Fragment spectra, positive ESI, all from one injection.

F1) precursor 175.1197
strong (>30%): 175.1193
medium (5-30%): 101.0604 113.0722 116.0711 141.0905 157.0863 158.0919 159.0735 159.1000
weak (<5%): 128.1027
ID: Composition C6H15N4O2+; not identified further. A better scan would help confirm this. It comes off at 49 s.

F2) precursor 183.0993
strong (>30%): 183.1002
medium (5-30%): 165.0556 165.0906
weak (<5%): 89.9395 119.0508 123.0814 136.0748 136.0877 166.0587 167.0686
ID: No formula scored well. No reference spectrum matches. It comes off at 48 s.

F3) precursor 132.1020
strong (>30%): 86.0963 [C5H12N+] 132.1021 [C6H14NO2+ precursor]
medium (5-30%): 113.0572 113.9634 115.0779 116.0702 [C5H10NO2+]
weak (<5%): 85.0295 112.0194 112.9650 113.0918
ID: C6H14NO2+; most likely C6H13NO2 as [M+H]+. No structure assigned. Estimated probability 0.71. It comes off at 49 s.
Ranked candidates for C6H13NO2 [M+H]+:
- Leucine, CC(C)CC(N)C(=O)O, p=0.17
- Isoleucine, CCC(C)C(N)C(=O)O, p=0.04
- something else, p=0.79

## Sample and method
Source given for the study: Homo sapiens
Mass spectrometer: maXis
Preparation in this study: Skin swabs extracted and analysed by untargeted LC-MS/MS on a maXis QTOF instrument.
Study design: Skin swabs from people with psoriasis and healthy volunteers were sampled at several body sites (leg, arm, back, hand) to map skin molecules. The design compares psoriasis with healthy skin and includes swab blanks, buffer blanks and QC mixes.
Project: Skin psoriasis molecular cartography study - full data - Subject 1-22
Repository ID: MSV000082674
